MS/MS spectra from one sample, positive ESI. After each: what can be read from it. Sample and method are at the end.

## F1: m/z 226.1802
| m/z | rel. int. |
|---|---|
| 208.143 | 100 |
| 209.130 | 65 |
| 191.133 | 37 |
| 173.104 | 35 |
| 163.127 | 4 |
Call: Composition C13H24NO2+; not identified further. A better scan would help confirm this. Some main peaks are unassigned, so the spectrum may be mixed. Retention time: 1707 s.

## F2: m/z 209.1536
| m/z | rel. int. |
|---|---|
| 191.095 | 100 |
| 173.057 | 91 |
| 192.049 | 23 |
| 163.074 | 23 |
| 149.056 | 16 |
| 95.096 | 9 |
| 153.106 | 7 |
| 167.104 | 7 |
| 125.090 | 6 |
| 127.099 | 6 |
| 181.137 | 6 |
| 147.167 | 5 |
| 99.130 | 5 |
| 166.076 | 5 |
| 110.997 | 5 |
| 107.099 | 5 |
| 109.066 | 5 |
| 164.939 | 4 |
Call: Composition C13H21O2+; not identified further. A better scan would help confirm this. Some main peaks are unassigned, so the spectrum may be mixed. Retention time: 1712 s.

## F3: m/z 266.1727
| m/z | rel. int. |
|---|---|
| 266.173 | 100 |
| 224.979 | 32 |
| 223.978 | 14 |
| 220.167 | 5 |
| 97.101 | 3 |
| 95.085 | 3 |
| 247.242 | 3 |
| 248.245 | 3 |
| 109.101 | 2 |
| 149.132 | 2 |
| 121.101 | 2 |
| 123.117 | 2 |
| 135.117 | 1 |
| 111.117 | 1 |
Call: Ion formula probably C13H25NNaO3+. This ion alone may not settle the call. Retention time: 1727 s.

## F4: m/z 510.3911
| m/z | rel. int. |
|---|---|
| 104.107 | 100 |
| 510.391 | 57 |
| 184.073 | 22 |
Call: Likely the lipid LPC O-18:0 (C26H56NO6P, [M+H]+). Estimated probability 0.75. Retention time: 1728 s.
Assigned peaks: m/z 510.391 precursor; m/z 184.073 C5H15NO4P+; m/z 104.107 C5H14NO+

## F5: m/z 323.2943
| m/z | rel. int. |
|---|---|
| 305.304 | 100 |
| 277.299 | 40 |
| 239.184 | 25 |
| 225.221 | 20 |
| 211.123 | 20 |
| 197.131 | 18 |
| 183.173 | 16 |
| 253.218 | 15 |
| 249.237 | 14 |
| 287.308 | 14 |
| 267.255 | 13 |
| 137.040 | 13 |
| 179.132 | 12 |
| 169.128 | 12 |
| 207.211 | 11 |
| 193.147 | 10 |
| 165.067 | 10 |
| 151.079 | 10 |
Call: Composition C21H39O2+; not identified further. A better scan would help confirm this. Some main peaks are unassigned, so the spectrum may be mixed. Retention time: 1733 s.

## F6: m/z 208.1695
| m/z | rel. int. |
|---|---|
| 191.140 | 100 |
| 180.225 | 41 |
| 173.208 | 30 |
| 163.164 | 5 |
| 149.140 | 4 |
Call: Ion formula probably C13H22NO+. Retention time: 1736 s.

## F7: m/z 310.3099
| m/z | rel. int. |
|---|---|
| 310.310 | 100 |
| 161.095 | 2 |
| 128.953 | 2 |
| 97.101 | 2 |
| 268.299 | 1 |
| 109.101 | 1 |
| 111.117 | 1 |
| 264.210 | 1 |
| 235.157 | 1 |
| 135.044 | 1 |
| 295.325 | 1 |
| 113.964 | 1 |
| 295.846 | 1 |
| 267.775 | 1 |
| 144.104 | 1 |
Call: Ion formula probably C20H40NO+. Retention time: 1745 s.

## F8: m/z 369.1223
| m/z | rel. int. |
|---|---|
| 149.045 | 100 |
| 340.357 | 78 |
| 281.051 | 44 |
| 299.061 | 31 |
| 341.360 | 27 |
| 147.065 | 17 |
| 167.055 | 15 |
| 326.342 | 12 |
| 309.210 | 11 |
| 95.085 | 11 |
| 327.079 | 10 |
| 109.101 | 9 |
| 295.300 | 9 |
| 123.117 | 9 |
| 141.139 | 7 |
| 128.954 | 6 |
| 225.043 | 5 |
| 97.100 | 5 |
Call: Small ions: 147.065 C6H11O4+, 141.139 C8H17N2+, 123.117 C9H15+, 109.101 C8H13+, 95.085 C7H11+. Retention time: 1753 s.

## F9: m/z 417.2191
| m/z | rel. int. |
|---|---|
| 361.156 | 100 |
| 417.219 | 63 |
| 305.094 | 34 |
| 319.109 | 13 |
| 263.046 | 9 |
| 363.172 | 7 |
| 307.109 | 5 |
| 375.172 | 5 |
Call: Precursor loses C4H8 to 361.156. Candidate ion formulas, none certain: C24H34O4P+ (score 0.31, explains 91%). Retention time: 1759 s.

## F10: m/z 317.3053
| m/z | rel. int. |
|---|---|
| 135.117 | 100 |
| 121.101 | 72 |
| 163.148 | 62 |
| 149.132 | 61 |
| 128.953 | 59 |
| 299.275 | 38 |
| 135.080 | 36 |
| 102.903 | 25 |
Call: Ion formula probably C19H41O3+. A better scan would help confirm this. Estimated probability 0.73. Retention time: 1763 s.
Assigned peaks: m/z 163.148 C12H19+; m/z 149.132 C11H17+; m/z 135.117 C10H15+; m/z 121.101 C9H13+

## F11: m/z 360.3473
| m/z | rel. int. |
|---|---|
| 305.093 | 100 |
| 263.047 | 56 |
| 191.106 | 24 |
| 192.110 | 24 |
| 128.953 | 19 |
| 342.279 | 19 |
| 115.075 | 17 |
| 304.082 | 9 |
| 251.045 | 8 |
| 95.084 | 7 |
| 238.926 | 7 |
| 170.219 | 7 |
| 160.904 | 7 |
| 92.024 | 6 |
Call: Ion formula probably C21H46NO3+. A better scan would help confirm this. Retention time: 1767 s.

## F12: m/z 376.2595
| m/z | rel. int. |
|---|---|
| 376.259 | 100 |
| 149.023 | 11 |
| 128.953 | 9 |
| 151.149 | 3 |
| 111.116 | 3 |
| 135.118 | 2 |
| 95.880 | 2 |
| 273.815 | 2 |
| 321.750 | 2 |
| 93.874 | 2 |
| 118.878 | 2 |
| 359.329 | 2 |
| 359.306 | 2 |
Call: Ion formula probably C21H34N3O3+. A better scan would help confirm this. Retention time: 1770 s.

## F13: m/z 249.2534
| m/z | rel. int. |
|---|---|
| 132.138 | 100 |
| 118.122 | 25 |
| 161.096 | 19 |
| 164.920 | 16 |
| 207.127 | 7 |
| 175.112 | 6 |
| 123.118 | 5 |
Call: Small ions: 132.138 C7H18NO+, 118.122 C6H16NO+. Retention time: 1772 s.

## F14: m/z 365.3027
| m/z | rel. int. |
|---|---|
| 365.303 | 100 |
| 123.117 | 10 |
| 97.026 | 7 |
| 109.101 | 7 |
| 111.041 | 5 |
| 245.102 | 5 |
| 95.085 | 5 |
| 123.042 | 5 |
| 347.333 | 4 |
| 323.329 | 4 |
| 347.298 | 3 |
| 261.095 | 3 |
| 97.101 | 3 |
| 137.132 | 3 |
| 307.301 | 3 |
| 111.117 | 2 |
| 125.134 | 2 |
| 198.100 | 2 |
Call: Small ions: 137.132 C10H17+, 123.117 C9H15+, 111.117 C8H15+, 109.101 C8H13+, 97.101 C7H13+, 95.085 C7H11+. Retention time: 1786 s.

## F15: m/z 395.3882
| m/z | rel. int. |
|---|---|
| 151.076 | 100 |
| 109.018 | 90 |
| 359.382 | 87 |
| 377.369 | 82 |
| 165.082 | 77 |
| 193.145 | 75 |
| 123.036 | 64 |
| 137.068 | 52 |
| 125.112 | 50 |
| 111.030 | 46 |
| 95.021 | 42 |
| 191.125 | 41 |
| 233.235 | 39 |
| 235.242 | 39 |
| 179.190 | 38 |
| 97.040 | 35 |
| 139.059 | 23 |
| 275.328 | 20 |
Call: Composition C26H51O2+; not identified further. A better scan would help confirm this. Some main peaks are unassigned, so the spectrum may be mixed. Retention time: 1803 s.

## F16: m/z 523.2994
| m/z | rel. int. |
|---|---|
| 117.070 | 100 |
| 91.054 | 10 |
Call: Candidate ion formulas, none certain: C39H39O+ (score 0.68, explains 94%). If right, neutral C39H38O, [M+H]+. If C39H39O+: fragment formulas: 117.070 C9H9+, 91.054 C7H7+. Retention time: 1820 s.

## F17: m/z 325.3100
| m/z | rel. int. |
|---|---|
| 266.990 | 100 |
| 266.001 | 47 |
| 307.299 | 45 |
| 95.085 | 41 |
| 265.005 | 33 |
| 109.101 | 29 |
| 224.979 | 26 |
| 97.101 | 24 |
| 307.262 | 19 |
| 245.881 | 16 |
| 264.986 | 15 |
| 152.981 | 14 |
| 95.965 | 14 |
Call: Ion formula probably C21H41O2+. Retention time: 1821 s.

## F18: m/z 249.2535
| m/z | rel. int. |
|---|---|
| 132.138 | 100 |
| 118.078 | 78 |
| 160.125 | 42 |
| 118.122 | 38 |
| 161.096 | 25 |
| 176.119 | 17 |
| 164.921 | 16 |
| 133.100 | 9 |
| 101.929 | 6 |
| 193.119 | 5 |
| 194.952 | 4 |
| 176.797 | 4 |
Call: Small ions: 132.138 C7H18NO+, 118.122 C6H16NO+. Retention time: 1857 s.

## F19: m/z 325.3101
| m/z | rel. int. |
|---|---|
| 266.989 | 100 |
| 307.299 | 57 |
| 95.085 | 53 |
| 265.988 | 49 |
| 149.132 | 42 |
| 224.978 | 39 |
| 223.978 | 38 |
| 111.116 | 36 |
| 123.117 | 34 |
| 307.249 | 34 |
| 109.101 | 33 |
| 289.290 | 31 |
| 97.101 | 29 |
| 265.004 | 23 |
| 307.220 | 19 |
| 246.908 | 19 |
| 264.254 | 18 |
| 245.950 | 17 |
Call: Ion formula probably C21H41O2+. Retention time: 1886 s.

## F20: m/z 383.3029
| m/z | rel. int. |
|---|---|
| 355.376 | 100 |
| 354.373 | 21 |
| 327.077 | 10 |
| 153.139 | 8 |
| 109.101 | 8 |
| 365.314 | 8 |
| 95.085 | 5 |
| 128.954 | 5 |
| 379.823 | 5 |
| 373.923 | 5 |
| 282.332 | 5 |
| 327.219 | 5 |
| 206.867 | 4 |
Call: Small ions: 153.139 C9H17N2+, 109.101 C8H13+. Retention time: 1904 s.

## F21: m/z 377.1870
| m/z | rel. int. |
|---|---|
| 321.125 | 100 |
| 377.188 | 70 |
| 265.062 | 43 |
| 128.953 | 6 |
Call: Ion formula probably C21H30O4P+. Likely class: Organic phosphoric acids and derivatives. Estimated probability 0.65. Retention time: 1936 s.
Ranked candidates for C21H29O4P [M+H]+: bis(4-tert-butylphenyl) methyl phosphate, COP(=O)(Oc1ccc(C(C)(C)C)cc1)Oc1ccc(C(C)(C)C)cc1 (21%); bis(2-tert-butylphenyl) methyl phosphate, COP(=O)(Oc1ccccc1C(C)(C)C)Oc1ccccc1C(C)(C)C (4%); something else (75%)
Assigned peaks: m/z 377.188 precursor; m/z 321.125 C17H22O4P+; m/z 265.062 C13H14O4P+

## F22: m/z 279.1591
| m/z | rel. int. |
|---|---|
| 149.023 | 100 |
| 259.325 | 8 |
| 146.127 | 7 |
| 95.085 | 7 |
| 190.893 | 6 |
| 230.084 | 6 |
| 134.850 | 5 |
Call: Tentatively Dibutyl phthalate, CCCCOC(=O)c1ccccc1C(=O)OCCCC or a related isomer (C16H22O4, [M+H]+). Likely class: Benzene and substituted derivatives. Estimated probability 0.52. Retention time: 1963 s.
Ranked candidates for C16H22O4 [M+H]+: Dibutyl phthalate, CCCCOC(=O)c1ccccc1C(=O)OCCCC (52%); Diisobutyl phthalate, CC(C)COC(=O)c1ccccc1C(=O)OCC(C)C (6%); Octyl hydrogen phthalate, CCCCCCCCOC(=O)c1ccccc1C(=O)O (4%); something else (38%)
Assigned peaks: m/z 149.023 C8H5O3+; m/z 95.085 C7H11+

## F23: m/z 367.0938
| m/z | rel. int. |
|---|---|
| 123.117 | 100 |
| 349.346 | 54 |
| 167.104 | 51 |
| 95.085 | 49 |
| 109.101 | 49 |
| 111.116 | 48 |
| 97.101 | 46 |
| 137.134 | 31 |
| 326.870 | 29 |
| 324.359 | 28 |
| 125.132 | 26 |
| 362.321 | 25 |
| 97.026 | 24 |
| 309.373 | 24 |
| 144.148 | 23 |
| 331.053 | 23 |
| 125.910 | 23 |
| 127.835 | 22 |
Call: Small ions: 125.132 C9H17+, 123.117 C9H15+, 111.116 C8H15+, 109.101 C8H13+, 97.101 C7H13+, 95.085 C7H11+. Retention time: 1964 s.

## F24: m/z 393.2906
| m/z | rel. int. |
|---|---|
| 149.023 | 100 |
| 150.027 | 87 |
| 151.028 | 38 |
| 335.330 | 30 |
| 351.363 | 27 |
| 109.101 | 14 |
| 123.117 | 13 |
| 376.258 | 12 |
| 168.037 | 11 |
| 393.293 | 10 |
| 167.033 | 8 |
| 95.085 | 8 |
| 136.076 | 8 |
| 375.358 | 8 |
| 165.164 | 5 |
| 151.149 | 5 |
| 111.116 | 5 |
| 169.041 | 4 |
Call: Small ions: 165.164 C12H21+, 136.076 C8H10NO+, 123.117 C9H15+, 109.101 C8H13+, 95.085 C7H11+. Retention time: 1973 s.

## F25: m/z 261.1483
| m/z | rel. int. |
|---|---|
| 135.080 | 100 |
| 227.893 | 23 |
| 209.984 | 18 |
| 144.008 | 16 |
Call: Ion formula probably C16H21O3+. Estimated probability 0.84. Retention time: 1980 s.
Ranked candidates for C16H20O3 [M+H]+: COc1ccc(CC2(C)C(=O)CCCC2=O)cc1C (14%); something else (86%)
Assigned peaks: m/z 135.080 C9H11O+

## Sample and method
Organism or sample type: Homo sapiens
Instrument: LTQ Orbitrap Velos
Method: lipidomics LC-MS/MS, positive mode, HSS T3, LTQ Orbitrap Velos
Material: primary lung fibroblasts
Treatment: icMERS-CoV infection
Time: 0 h
Data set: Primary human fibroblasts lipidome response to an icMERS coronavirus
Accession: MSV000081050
